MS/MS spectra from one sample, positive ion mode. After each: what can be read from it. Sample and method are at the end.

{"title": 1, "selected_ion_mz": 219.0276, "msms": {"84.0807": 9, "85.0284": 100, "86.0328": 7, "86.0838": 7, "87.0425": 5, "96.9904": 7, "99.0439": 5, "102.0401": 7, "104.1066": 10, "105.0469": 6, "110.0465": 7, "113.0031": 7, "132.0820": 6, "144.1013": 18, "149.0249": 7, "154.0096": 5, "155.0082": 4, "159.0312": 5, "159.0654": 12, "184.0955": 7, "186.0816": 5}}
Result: Low-mass fragments fit 85.0284 C4H5O2+. No formula scored well. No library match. tR 0.4 min.

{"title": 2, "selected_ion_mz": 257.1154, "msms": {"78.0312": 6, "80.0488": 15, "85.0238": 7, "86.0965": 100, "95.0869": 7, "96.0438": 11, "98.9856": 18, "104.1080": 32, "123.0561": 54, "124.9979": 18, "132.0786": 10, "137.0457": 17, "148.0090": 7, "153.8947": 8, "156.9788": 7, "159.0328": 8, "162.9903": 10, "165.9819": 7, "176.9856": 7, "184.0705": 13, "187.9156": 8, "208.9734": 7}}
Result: Low-mass fragments fit 104.1080 C5H14NO+, 86.0965 C5H12N+, 80.0488 C5H6N+. Commonly read as 104.1080 (choline), though other structures fit. No formula scored well. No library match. tR 0.6 min.

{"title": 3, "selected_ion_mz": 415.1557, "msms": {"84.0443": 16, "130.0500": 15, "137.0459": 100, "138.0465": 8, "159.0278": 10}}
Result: Low-mass fragments fit 130.0500 C5H8NO3+, 84.0443 C4H6NO+. Commonly read as 84.0443 (glutamate or glutamine fragment), though other structures fit. No formula scored well. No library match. tR 0.6 min.

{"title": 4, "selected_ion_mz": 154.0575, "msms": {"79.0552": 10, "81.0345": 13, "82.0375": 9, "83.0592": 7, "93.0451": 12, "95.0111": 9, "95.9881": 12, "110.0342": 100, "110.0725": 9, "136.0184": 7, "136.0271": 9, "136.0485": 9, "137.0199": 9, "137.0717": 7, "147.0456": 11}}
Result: Low-mass fragments fit 110.0342 C4H4N3O+, 93.0451 C5H5N2+, 79.0552 C6H7+. No formula scored well. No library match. tR 0.7 min.

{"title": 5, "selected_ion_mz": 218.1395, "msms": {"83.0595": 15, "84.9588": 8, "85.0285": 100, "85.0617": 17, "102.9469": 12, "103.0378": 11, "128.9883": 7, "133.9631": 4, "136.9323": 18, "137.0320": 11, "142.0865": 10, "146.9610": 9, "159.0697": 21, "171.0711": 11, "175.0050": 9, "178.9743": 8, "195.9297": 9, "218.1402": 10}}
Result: Ion formula C10H20NO4+; adduct and structure open. tR 0.8 min.

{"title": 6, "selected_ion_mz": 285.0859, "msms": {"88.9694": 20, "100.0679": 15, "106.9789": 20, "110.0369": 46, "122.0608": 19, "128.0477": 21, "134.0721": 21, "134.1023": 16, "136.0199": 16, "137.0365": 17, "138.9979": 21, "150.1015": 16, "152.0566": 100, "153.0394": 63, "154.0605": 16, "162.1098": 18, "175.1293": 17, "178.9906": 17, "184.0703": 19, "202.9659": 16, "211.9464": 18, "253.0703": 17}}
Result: Low-mass fragments fit 154.0605 C6H8N3O2+, 122.0608 C7H8NO+. No formula scored well. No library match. tR 1.1 min.

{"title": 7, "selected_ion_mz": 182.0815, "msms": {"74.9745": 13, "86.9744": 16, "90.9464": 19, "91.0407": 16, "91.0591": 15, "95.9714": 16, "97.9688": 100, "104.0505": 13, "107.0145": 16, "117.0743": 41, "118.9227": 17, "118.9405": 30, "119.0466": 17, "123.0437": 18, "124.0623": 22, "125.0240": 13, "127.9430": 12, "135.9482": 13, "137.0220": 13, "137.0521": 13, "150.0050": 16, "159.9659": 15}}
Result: Ion formula probably C9H12NO3+. Some main peaks are unassigned, so the spectrum may be mixed. tR 1.1 min.

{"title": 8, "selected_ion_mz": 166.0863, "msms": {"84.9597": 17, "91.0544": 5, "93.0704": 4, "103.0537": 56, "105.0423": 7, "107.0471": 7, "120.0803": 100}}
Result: [M+H]+ of C9H11NO2, probably Phenylalanine, NC(Cc1ccccc1)C(=O)O. A better scan would help confirm this. tR 1.2 min.
Ranked candidates for C9H11NO2 [M+H]+: Phenylalanine, NC(Cc1ccccc1)C(=O)O: 85%; none of these: 15%
Annotated peaks: 120.0803 = C8H10N+ phenylalanine immonium; 103.0537 = C8H7+ loss of CH5NO2; 93.0704 = C7H9+ (piece *Cc1ccccc1); 91.0544 = C7H7+ benzyl/tropylium

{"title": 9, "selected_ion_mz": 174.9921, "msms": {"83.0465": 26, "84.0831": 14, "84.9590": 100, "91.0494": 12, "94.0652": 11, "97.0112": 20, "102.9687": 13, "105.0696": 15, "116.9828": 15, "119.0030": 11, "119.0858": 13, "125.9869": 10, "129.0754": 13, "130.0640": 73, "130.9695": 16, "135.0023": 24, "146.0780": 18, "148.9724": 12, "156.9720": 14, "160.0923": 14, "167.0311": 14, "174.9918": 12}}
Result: Likely inorganic or metal-containing ion. A better scan would help confirm this. tR 1.7 min.

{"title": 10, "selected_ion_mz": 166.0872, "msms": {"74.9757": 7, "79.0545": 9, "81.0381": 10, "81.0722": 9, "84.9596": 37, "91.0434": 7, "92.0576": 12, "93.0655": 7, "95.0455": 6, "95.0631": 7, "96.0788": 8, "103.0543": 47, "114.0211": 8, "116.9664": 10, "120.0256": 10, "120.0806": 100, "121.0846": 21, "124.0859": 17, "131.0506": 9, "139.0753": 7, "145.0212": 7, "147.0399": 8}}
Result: Likely formula C9H11NO2 ([M+H]+, ion C9H12NO2+). tR 1.8 min.
Annotated peaks: 139.0753 = C8H11O2+ loss of HCN; 120.0806 = C8H10N+ loss of CH2O2; 103.0543 = C8H7+ loss of CH5NO2; 79.0545 = C6H7+ loss of C3H5NO2

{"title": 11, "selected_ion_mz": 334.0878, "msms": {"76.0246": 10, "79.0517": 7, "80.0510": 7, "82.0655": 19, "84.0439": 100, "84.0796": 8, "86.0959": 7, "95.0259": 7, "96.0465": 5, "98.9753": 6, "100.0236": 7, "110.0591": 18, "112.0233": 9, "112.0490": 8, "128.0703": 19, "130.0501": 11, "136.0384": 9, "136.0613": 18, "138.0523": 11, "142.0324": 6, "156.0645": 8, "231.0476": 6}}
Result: Low-mass fragments fit 130.0501 C5H8NO3+, 86.0959 C5H12N+, 84.0439 C4H6NO+, 82.0655 C5H8N+. Commonly read as 84.0439 (glutamate or glutamine fragment), though other structures fit. No formula scored well. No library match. tR 2.3 min.

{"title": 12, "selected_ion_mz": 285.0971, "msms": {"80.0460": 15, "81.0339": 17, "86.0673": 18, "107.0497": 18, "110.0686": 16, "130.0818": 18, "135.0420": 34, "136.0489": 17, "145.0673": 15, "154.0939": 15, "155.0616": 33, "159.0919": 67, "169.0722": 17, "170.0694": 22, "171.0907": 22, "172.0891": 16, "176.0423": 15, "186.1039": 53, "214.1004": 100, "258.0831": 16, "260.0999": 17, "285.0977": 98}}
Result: Low-mass fragments fit 159.0919 C10H11N2+, 107.0497 C7H7O+, 81.0339 C5H5O+. Commonly read as 159.0919 (tryptophan immonium), though other structures fit. No formula scored well. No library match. tR 2.4 min.

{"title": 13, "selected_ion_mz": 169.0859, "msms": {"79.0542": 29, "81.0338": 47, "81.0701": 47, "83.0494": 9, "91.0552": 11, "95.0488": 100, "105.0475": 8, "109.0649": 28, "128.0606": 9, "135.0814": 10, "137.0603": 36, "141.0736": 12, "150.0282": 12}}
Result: Likely formula C9H12O3 ([M+H]+, ion C9H13O3+). tR 2.5 min.
Annotated peaks: 137.0603 = C8H9O2+ loss of CH4O; 109.0649 = C7H9O+ loss of C2H4O2; 95.0488 = C6H7O+ loss of C3H6O2; 91.0552 = C7H7+ loss of C2H6O3; 83.0494 = C5H7O+ loss of C4H6O2; 81.0701 = C6H9+ loss of C3H4O3; 81.0338 = C5H5O+ loss of C4H8O2; 79.0542 = C6H7+ loss of C3H6O3

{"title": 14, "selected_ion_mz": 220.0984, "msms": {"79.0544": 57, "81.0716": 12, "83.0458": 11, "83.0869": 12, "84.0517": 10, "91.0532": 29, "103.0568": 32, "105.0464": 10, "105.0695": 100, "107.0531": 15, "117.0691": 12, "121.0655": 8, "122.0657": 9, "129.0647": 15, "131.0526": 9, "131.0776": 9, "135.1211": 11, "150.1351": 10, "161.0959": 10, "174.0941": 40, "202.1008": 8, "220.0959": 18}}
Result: Ion formula C12H14NO3+; adduct and structure open. A better scan would help confirm this. tR 2.5 min.

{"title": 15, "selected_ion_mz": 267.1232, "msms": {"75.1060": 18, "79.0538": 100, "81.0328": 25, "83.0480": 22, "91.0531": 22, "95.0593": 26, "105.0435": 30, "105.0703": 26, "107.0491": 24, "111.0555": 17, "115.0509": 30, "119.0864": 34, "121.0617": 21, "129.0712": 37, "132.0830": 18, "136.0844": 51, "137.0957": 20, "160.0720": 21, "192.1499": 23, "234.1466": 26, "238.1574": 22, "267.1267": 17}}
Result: Ion formula probably C14H19O5+. Some main peaks are unassigned, so the spectrum may be mixed. tR 2.5 min.

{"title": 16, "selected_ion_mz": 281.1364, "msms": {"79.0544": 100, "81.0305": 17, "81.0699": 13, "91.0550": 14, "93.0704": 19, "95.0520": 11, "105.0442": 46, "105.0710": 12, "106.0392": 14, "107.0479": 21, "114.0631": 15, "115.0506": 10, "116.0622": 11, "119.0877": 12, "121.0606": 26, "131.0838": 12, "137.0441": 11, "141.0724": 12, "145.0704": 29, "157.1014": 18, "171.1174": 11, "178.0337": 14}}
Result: Low-mass fragments fit 171.1174 C13H15+, 157.1014 C12H13+, 106.0392 C5H4N3+, 105.0442 C6H5N2+, 93.0704 C7H9+, 91.0550 C7H7+, 81.0699 C6H9+, 79.0544 C6H7+. No formula scored well. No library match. tR 2.6 min.

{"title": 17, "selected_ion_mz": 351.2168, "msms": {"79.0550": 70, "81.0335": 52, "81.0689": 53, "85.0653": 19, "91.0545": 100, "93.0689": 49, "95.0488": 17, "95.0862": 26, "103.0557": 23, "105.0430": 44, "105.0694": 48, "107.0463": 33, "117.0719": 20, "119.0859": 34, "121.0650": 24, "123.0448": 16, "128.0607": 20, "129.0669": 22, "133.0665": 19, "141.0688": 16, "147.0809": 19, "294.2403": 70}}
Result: Likely formula C20H30O5 ([M+H]+, ion C20H31O5+). tR 3.0 min.

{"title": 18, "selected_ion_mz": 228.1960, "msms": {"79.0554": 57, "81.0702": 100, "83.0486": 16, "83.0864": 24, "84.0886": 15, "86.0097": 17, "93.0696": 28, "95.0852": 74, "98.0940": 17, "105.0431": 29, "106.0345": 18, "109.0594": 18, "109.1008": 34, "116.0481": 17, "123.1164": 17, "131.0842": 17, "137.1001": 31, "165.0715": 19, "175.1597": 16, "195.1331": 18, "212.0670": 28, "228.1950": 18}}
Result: Ion formula C13H26NO2+; adduct and structure open. tR 3.0 min.

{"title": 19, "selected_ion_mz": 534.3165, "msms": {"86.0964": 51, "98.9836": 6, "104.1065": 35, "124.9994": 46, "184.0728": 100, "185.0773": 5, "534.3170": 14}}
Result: Likely the lipid PC 18:2 (C26H48NO8P, [M+H]+). tR 3.0 min.
Annotated peaks: 534.3170 = C26H49NO8P+ precursor; 184.0728 = C5H15NO4P+; 124.9994 = C2H6O4P+; 104.1065 = C5H14NO+; 98.9836 = H4O4P+; 86.0964 = C5H12N+

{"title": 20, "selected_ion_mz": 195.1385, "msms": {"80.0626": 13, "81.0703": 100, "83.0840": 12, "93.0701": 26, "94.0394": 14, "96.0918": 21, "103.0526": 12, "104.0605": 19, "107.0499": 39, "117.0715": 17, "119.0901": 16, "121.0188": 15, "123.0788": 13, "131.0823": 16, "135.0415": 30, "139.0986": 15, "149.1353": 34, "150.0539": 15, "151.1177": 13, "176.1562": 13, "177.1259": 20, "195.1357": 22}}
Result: Ion formula C12H19O2+; adduct and structure open. Some main peaks are unassigned, so the spectrum may be mixed. tR 3.2 min.

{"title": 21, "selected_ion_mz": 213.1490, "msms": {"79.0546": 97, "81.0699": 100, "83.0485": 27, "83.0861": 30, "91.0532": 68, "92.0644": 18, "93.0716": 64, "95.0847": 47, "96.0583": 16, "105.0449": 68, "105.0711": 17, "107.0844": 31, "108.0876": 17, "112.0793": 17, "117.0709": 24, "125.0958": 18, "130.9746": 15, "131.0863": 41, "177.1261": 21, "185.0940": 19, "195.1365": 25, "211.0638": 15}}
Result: Ion formula C12H21O3+; adduct and structure open. tR 3.3 min.

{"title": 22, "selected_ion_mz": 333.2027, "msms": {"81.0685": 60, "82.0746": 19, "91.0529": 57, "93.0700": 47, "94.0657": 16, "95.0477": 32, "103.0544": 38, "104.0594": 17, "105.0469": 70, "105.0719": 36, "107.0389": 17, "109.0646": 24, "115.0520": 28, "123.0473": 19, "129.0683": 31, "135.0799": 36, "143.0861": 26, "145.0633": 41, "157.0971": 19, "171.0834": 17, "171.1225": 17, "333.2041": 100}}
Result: Ion formula C18H30NaO4+; adduct and structure open. A better scan would help confirm this. tR 3.4 min.

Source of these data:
Sample origin: Mus musculus
Mass spectrometer: maXis
Health: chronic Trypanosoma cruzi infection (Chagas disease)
Material: heart tissue
Title: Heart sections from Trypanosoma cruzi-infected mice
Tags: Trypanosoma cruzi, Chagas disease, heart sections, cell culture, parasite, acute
